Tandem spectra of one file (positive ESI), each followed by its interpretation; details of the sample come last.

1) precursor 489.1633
489.1629/83 = C25H26N2NaO7+ (precursor),471.1544/3,388.1395/100 = C20H22NO7+,387.1324/5 = C21H20N2NaO4+,364.1417/7,229.0708/10 = C10H13O6+,214.0479/3,204.0634/5 = C9H11NNaO3+,182.0818/3,182.0578/9 = C10H9NNaO+
Result: Likely formula C25H26N2O7 ([M+Na]+, ion C25H26N2NaO7+). Retention time: 12.1 min.

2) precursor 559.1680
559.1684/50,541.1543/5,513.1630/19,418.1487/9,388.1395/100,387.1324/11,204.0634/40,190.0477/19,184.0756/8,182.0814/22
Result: Candidate ion formulas, none certain: C28H28N2NaO9+ (score 0.33, explains 96%). Mass differences fit CH2O2 to 513.1630. Retention time: 12.1 min.

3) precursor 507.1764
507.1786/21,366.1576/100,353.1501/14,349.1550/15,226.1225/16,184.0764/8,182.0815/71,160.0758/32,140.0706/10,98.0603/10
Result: Reads as calcium adduct ion (CaC17H38NO11Cl+). Retention time: 11.8 min.

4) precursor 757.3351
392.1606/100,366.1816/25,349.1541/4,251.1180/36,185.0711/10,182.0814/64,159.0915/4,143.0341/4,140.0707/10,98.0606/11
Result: Candidate ion formulas, none certain: C30H53N4O18+ (score 0.21, explains 97%). By mass alone: 140.0707 C7H10NO2+, 98.0606 C5H8NO+. Retention time: 12.2 min.

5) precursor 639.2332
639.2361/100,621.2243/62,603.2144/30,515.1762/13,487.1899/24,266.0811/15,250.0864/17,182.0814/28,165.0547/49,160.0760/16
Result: Candidate ion formulas, none certain: C34H36N2NaO9+ (score 0.10, explains 100%). Mass differences fit H2O to 621.2243, 2 H2O to 603.2144. Retention time: 11.8 min.

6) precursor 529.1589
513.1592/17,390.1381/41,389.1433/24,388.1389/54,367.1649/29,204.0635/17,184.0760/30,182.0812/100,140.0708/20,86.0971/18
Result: By mass alone: 140.0708 C7H10NO2+, 86.0971 C5H12N+. Retention time: 11.7 min.

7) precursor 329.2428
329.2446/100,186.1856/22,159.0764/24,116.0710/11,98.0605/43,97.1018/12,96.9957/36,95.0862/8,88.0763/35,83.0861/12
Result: By mass alone: 159.0764 C6H11N2O3+, 116.0710 C5H10NO2+, 98.0605 C5H8NO+, 97.1018 C7H13+, 95.0862 C7H11+, 88.0763 C4H10NO+, 83.0861 C6H11+. Retention time: 11.7 min.

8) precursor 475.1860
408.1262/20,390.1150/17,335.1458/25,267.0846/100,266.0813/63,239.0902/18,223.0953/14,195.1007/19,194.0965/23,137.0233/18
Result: Not annotated. Retention time: 12.3 min.

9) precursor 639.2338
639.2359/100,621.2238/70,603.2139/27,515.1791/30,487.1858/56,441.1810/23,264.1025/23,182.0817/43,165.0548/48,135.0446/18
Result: Candidate ion formulas, none certain: C34H37F2N2O6S+ (score 0.40, explains 100%). Mass differences fit H2O to 621.2238, 2 H2O to 603.2139. Retention time: 12.2 min.

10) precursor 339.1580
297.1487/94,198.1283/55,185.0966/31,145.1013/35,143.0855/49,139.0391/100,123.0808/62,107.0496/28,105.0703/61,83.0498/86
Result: Candidate ion formulas, none certain: C21H23O4+ (score 0.17, explains 87%). Mass differences fit C2H2O to 297.1487. By mass alone: 145.1013 C11H13+, 143.0855 C11H11+, 139.0391 C7H7O3+, 123.0808 C8H11O+, 107.0496 C7H7O+, 105.0703 C8H9+, 83.0498 C5H7O+. Retention time: 11.4 min.

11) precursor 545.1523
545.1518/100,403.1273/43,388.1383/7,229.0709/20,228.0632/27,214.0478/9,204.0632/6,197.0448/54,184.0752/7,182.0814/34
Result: Not annotated. Retention time: 12.1 min.

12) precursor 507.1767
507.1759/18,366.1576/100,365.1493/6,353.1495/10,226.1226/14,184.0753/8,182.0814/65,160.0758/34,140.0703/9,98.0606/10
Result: Reads as calcium adduct ion (CaC17H38NO11Cl+). Retention time: 12.2 min.

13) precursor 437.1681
437.1710/67 = C22H26N2NaO6+ (precursor),419.1583/100 = C22H24N2NaO5+ (loss of H2O),388.1387/15,387.1318/14,207.0657/8 = C11H11O4+,204.0633/43 = C9H11NNaO3+,203.0554/28 = C8H11O6+,184.0758/13 = C12H10NO+,162.0164/7 = C6H5NNaO3+,130.0653/6 = C9H8N+
Result: Likely formula C22H26N2O6 ([M+Na]+, ion C22H26N2NaO6+). Another ion of the same compound would help confirm this. Retention time: 12.0 min.

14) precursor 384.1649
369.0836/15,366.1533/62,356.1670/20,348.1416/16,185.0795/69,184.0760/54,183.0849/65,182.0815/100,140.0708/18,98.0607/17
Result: By mass alone: 140.0708 C7H10NO2+, 98.0607 C5H8NO+. Retention time: 12.4 min.

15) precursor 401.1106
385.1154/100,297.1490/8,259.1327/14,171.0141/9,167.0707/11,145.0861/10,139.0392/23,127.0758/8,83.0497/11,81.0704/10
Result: By mass alone: 145.0861 C7H13O3+, 139.0392 C7H7O3+, 127.0758 C7H11O2+, 83.0497 C5H7O+, 81.0704 C6H9+. Retention time: 12.8 min.

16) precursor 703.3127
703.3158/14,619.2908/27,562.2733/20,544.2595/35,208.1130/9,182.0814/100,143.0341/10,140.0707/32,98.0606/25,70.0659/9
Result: Candidate ion formulas, none certain: C38H44FN4O8+ (score 0.84, explains 100%). If right, neutral C38H43FN4O8, [M+H]+. Assuming C38H44FN4O8+: fragment formulas: 182.0814 C9H12NO3+, 143.0341 C6H7O4+, 140.0707 C7H10NO2+, 98.0606 C5H8NO+, 70.0659 C4H8N+. Retention time: 11.5 min.

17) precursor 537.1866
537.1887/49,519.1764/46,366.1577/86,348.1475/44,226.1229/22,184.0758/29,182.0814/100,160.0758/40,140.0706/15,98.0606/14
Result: Candidate ion formulas, none certain: C28H29N2O9+ (score 0.66, explains 97%). If right, neutral C28H28N2O9, [M+H]+. Assuming C28H29N2O9+: fragment formulas: 519.1764 C28H27N2O8+, 226.1229 C15H16NO+, 184.0758 C12H10NO+, 182.0814 C9H12NO3+, 160.0758 C10H10NO+, 140.0706 C7H10NO2+, 98.0606 C5H8NO+. Mass differences fit H2O to 519.1764. Retention time: 11.4 min.

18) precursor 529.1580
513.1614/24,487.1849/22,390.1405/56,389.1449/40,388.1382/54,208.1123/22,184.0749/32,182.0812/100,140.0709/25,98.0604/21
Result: By mass alone: 140.0709 C7H10NO2+, 98.0604 C5H8NO+. Retention time: 12.3 min.

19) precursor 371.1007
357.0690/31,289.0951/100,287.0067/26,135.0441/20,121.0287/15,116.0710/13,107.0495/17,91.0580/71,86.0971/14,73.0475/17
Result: Ion formula probably C20H16N2NaO4+. Retention time: 12.4 min.

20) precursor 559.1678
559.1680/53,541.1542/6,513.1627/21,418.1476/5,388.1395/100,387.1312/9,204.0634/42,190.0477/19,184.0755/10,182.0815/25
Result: Candidate ion formulas, none certain: C28H28N2NaO9+ (score 0.11, explains 96%). Mass differences fit CH2O2 to 513.1627. Retention time: 11.7 min.

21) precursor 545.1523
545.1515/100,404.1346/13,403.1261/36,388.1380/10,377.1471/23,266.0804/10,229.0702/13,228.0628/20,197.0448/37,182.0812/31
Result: Mass differences fit C2H8NO4P to 404.1346. Retention time: 11.6 min.

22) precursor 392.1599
392.1611/100 = C22H22N3O4+ (precursor),251.1180/67 = C16H15N2O+,211.0872/5 = C13H11N2O+,185.0710/22 = C11H9N2O+,182.0814/78 = C9H12NO3+,168.0813/5 = C12H10N+,149.0232/11 = C8H5O3+,143.0344/6 = C6H7O4+,140.0707/21 = C7H10NO2+,98.0605/18 = C5H8NO+
Result: Ion formula probably C22H22N3O4+. Retention time: 12.7 min.

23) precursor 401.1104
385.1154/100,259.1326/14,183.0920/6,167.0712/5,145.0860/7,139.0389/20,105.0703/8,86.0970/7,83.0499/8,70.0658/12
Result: By mass alone: 167.0712 C9H11O3+, 145.0860 C7H13O3+, 105.0703 C8H9+, 86.0970 C5H12N+, 83.0499 C5H7O+, 70.0658 C4H8N+. Retention time: 11.5 min.

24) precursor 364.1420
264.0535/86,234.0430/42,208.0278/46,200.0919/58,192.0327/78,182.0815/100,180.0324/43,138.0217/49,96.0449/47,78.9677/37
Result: Candidate ion formulas, none certain: C18H23ClN3O3+ (score 0.39, explains 85%); C15H26NO7S+ (score 0.38, explains 82%); C17H23N3O4P+ (score 0.13, explains 91%). By mass alone: 96.0449 C5H6NO+. Retention time: 11.9 min.

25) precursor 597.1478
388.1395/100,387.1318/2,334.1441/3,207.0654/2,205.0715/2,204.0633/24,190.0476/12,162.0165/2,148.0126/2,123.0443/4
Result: Candidate ion formulas, none certain: C26H30ClN2O12+ (score 0.12, explains 100%). Retention time: 12.3 min.

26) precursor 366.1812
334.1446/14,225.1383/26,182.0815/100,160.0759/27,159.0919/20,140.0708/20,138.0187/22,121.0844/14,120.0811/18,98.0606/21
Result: Candidate ion formulas, none certain: C13H28N5O5S+ (score 0.43, explains 92%). By mass alone: 159.0919 C10H11N2+, 140.0708 C7H10NO2+, 120.0811 C8H10N+, 98.0606 C5H8NO+. Retention time: 11.5 min.

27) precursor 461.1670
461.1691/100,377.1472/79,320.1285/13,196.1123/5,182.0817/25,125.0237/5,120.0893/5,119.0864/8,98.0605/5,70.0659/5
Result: Candidate ion formulas, none certain: C21H25N4O8+ (score 0.68, explains 86%). If right, neutral C21H24N4O8, [M+H]+. Assuming C21H25N4O8+: fragment formulas: 377.1472 C17H21N4O6+, 320.1285 C20H18NO3+, 196.1123 C14H14N+, 182.0817 C9H12NO3+, 125.0237 C6H5O3+, 119.0864 C9H11+, 98.0605 C5H8NO+, 70.0659 C4H8N+. Retention time: 11.6 min.

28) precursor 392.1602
392.1606/100 = C22H22N3O4+ (precursor),251.1179/59 = C16H15N2O+,185.0711/23 = C11H9N2O+,182.0814/78 = C9H12NO3+,150.0265/6,149.0235/11 = C8H5O3+,143.0342/8 = C6H7O4+,140.0708/18 = C7H10NO2+,98.0606/20 = C5H8NO+,78.9676/8
Result: Ion formula probably C22H22N3O4+. Retention time: 12.1 min.

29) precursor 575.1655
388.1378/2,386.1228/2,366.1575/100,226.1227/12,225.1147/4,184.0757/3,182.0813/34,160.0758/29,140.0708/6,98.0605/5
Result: Candidate ion formulas, none certain: C30H27N2O10+ (score 0.23, explains 100%). By mass alone: 140.0708 C7H10NO2+. Retention time: 11.7 min.

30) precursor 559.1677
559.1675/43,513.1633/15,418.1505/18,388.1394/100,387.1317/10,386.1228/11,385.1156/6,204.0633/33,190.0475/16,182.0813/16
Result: Candidate ion formulas, none certain: C25H27N4O11+ (score 0.23, explains 100%). Mass differences fit CH2O2 to 513.1633, C2H8NO4P to 418.1505. Retention time: 12.6 min.

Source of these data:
MS platform: Q Exactive
This injection: run type: blank
Dataset: Comparative genomics metabolomics analysis of Streptomyces species
Accession: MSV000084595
